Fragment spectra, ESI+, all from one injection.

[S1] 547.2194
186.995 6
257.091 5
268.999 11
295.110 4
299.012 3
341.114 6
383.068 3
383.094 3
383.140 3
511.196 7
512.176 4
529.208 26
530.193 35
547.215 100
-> Ion C29H31N4O7+, likely [M+H]+ of C29H30N4O7; structure open. Estimated probability 0.76. RT 0.4 min.
Peak formulas, by exact mass: 257.091: C14H13N2O3+ | 295.110: C22H15O+ | 341.114: C18H17N2O5+ | 511.196: C29H27N4O5+ | 529.208: C29H29N4O6+ | 530.193: C29H28N3O7+ | 547.215: precursor

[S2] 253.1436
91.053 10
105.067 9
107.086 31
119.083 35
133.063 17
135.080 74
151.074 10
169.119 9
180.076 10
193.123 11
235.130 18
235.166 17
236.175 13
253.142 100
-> Ion formula C14H21O4+; adduct and structure open. A better scan would help confirm this. Estimated probability 0.92. RT 0.5 min.
Peak formulas, by exact mass: 91.053: C7H7+ | 107.086: C8H11+ | 135.080: C9H11O+ | 151.074: C9H11O2+ | 193.123: C12H17O2+ | 253.142: precursor

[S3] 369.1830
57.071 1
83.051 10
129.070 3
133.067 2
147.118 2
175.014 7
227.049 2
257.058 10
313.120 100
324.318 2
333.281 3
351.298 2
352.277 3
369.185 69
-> Precursor loses C4H8 to 313.120. Ranked ion formulas (unconfirmed): C19H30O5P+, score 0.49. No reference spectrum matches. RT 0.8 min.

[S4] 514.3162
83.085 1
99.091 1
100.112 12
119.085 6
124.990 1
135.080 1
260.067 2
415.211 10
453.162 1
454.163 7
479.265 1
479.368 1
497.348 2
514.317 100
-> Fragments with one fitting formula: 119.085 C9H11+, 100.112 C6H14N+, 99.091 C5H11N2+, 83.085 C6H11+. No formula scored well. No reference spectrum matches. RT 0.6 min.

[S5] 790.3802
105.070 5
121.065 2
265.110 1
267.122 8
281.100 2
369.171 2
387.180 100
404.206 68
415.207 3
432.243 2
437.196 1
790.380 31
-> Ion C44H56NO12+, likely [2M+NH4]+ of C22H26O6; structure open. This ion alone may not settle the call. Estimated probability 0.75. RT 0.5 min.
Peak formulas, by exact mass: 105.070: C8H9+ | 267.122: C14H19O5+ | 387.180: C22H27O6+ | 404.206: C22H30NO6+ | 790.380: precursor

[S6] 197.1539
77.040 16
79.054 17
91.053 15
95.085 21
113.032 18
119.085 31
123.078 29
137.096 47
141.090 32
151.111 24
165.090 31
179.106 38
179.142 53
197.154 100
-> Precursor loses H2O to 179.142, C2H6O to 151.111, C4H8 to 141.090. Fragments with one fitting formula: 137.096 C9H13O+, 95.085 C7H11+, 79.054 C6H7+. No formula scored well. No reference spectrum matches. RT 0.5 min.

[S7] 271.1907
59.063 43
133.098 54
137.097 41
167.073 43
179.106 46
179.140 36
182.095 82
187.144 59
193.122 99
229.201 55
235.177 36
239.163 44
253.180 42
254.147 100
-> Precursor loses H2O to 253.180, CH4O to 239.163. Fragments with one fitting formula: 137.097 C9H13O+. No formula scored well. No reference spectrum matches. RT 0.5 min.

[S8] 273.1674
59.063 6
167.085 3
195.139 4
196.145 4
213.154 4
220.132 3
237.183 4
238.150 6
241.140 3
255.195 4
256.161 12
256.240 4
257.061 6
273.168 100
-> Precursor loses CH4O to 241.140. No formula scored well. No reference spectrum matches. RT 0.5 min.

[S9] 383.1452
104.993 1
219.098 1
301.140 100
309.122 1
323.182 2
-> Ranked ion formulas (unconfirmed): C17H23N2O8+, score 0.29. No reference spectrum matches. RT 0.4 min.

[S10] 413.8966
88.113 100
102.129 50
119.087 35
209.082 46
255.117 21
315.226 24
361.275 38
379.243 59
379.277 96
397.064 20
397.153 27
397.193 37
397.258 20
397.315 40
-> Fragments with one fitting formula: 88.113 C5H14N+. No formula scored well. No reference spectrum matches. RT 0.6 min.

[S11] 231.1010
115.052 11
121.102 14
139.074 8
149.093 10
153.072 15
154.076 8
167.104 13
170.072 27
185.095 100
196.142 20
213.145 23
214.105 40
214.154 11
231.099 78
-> Precursor loses CH2O2 to 185.095. No formula scored well. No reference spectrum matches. RT 0.5 min.

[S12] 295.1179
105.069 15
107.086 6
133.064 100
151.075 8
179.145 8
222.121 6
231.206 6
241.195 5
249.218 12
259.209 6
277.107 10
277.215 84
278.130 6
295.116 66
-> Precursor loses C6H10O5 to 133.064. Fragments with one fitting formula: 107.086 C8H11+, 105.069 C8H9+. No formula scored well. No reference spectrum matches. RT 0.7 min.

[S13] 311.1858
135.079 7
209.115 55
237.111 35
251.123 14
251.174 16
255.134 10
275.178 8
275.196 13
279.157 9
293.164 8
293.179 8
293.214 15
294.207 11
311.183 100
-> Best ion formula, uncertain: C17H27O5+. Estimated probability 0.87. RT 0.5 min.
Peak formulas, by exact mass: 135.079: C9H11O+ | 209.115: C12H17O3+ | 237.111: C13H17O4+ | 279.157: C16H23O4+ | 311.183: precursor

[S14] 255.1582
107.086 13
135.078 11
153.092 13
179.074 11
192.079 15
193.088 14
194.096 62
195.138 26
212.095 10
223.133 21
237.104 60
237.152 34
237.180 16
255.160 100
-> Fragments with one fitting formula: 107.086 C8H11+. No formula scored well. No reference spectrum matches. RT 0.5 min.

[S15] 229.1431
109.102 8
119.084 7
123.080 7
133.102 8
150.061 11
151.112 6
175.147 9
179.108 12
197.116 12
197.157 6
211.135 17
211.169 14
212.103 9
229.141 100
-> Precursor loses CH4O to 197.116. Fragments with one fitting formula: 109.102 C8H13+. No formula scored well. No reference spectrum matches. RT 0.5 min.

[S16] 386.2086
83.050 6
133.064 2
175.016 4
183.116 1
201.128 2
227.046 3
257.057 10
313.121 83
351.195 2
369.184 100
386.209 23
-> Best ion formula, uncertain: C19H33NO5P+. Estimated probability 0.57. RT 0.8 min.
Peak formulas, by exact mass: 175.016: C6H8O4P+ | 257.057: C11H14O5P+ | 369.184: C19H30O5P+ | 386.209: precursor

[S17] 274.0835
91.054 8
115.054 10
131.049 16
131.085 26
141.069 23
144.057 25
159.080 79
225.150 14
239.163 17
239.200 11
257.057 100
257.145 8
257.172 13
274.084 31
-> Best ion formula, uncertain: C11H17NO5P+. Estimated probability 0.63. RT 0.5 min.
Peak formulas, by exact mass: 91.054: C7H7+ | 115.054: C9H7+ | 131.049: C9H7O+ | 131.085: C10H11+ | 141.069: C11H9+ | 257.057: C11H14O5P+ | 274.084: precursor

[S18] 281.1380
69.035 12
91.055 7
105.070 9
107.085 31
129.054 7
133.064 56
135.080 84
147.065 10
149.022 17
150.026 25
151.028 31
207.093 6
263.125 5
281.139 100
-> Ion C15H21O5+, likely [M+H]+ of C15H20O5; structure open. Estimated probability 0.75. RT 0.7 min.
Peak formulas, by exact mass: 91.055: C7H7+ | 105.070: C8H9+ | 107.085: C8H11+ | 129.054: C6H9O3+ | 133.064: C9H9O+ | 135.080: C9H11O+ | 147.065: C6H11O4+ | 149.022: C8H5O3+ | 263.125: C15H19O4+ | 281.139: precursor

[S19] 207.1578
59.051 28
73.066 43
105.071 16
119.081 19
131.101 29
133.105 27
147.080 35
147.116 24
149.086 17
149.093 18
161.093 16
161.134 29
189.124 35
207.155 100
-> No formula scored well. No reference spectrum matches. RT 0.5 min.

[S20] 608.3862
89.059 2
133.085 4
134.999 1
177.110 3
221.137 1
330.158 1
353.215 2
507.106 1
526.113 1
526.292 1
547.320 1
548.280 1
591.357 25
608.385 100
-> [M+NH4]+ of C26H54O14; best candidate, uncertain: HO-PEG13-OH, OCCOCCOCCOCCOCCOCCOCCOCCOCCOCCOCCOCCOCCO. Estimated probability 0.66. RT 0.4 min.
Peak formulas, by exact mass: 89.059: C4H9O2+ | 133.085: C6H13O3+ | 221.137: C10H21O5+ | 591.357: C26H55O14+ | 608.385: precursor
Structure candidates for C26H54O14 [M+NH4]+, most likely first: 66% HO-PEG13-OH, OCCOCCOCCOCCOCCOCCOCCOCCOCCOCCOCCOCCOCCO | 34% other

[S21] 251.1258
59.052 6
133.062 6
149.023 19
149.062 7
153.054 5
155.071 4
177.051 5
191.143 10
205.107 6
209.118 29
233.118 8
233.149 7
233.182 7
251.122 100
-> Fragments with one fitting formula: 155.071 C8H11O3+. No formula scored well. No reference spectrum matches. RT 0.5 min.

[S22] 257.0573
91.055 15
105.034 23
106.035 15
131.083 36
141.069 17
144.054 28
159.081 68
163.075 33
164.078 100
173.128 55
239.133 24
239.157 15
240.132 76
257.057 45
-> Fragments with one fitting formula: 91.055 C7H7+. No formula scored well. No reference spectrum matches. RT 0.5 min.

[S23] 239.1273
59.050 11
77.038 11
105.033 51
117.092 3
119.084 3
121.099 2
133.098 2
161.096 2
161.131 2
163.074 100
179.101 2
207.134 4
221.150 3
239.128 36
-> Ion formula C13H19O4+; adduct and structure open. A better scan would help confirm this. RT 0.5 min.

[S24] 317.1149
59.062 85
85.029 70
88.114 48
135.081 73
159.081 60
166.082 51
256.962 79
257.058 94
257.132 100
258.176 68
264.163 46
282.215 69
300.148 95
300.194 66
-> Fragments with one fitting formula: 135.081 C9H11O+, 85.029 C4H5O2+. No formula scored well. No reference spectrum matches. RT 0.5 min.

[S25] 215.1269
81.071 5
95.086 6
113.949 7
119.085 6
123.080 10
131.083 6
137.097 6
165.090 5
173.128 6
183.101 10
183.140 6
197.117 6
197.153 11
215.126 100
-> Best ion formula, uncertain: C11H19O4+. A better scan would help confirm this. RT 0.4 min.

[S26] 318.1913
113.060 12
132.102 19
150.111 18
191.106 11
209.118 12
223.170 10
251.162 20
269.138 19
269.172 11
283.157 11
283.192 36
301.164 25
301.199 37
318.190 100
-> Precursor loses NH3 to 301.164. Fragments with one fitting formula: 150.111 C6H16NO3+, 113.060 C6H9O2+. No formula scored well. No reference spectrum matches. RT 0.5 min.

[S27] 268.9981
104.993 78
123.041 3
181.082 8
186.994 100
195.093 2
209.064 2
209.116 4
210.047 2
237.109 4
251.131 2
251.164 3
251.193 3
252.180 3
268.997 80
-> Probably not a sample metabolite as such: salt cluster ion, C6H9O6Na4+. A better scan would help confirm this. Estimated probability 0.95. RT 0.4 min.

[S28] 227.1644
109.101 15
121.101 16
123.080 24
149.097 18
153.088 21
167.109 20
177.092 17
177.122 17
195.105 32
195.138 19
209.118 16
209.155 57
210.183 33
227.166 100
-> Precursor loses CH4O to 195.138. Fragments with one fitting formula: 121.101 C9H13+, 109.101 C8H13+. No formula scored well. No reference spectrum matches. RT 0.5 min.

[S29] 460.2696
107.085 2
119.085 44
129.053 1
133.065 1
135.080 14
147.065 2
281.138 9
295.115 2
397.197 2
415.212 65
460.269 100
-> Best ion formula, uncertain: C26H38NO6+. Estimated probability 0.59. RT 0.5 min.
Peak formulas, by exact mass: 119.085: C9H11+ | 135.080: C9H11O+ | 281.138: C15H21O5+ | 415.212: C24H31O6+ | 460.269: precursor

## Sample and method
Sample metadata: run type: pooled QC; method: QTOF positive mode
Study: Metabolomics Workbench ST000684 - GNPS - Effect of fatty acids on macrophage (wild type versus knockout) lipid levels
